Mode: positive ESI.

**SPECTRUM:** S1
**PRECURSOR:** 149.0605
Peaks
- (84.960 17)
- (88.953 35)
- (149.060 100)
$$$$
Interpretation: Tentative composition C9H9O2+. A better scan would help confirm this. Retention 1.2 min.

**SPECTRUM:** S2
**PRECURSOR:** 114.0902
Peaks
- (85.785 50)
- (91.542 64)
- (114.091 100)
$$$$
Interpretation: Composition C6H12NO+; not identified further. A better scan would help confirm this. Retention 1.1 min.

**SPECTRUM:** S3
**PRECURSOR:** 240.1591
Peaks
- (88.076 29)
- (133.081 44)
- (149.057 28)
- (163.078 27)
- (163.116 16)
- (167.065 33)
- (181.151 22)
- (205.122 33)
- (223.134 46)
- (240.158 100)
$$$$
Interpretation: Tentative composition C13H22NO3+. Retention 4.5 min.

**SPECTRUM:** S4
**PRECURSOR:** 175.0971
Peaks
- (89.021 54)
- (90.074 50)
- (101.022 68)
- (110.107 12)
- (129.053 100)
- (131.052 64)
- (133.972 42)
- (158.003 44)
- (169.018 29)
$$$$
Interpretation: Tentatively Diethyl succinate, CCOC(=O)CCC(=O)OCC (C8H14O4, [M+H]+). Much of the strong signal is not assigned to this ion. Retention 3.7 min.

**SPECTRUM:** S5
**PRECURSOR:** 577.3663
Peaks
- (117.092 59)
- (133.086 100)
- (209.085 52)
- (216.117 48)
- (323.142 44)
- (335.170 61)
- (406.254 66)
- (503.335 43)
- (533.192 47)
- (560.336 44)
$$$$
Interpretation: Neutral losses: NH3 to 560.336. Low-mass fragments fit 117.092 C6H13O2+. Retention 3.6 min.

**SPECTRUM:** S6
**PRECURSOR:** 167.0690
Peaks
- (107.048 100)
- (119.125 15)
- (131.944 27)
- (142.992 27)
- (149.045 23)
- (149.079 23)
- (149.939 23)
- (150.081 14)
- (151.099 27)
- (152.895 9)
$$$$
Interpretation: Composition C9H11O3+; not identified further. A better scan would help confirm this. Much of the strong signal is not assigned to this ion. Retention 4.5 min.

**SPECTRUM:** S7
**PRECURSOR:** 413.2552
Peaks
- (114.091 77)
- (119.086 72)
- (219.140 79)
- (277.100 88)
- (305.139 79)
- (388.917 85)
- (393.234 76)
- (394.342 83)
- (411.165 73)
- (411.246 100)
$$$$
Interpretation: Low-mass fragments fit 119.086 C9H11+. Retention 3.6 min.

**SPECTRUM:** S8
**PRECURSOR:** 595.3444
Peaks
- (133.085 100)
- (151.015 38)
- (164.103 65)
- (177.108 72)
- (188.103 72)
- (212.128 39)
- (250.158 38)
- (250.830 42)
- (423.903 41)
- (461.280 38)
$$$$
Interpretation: Not annotated. Retention 4.9 min.

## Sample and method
Source: Homo sapiens
Acquired on: maXis
Method: C18 positive ESI, maXis Q-TOF
Time: week 0.5
Clinical group: healthy
Material: skin swab, Face
Treatment: personal products before study
Study: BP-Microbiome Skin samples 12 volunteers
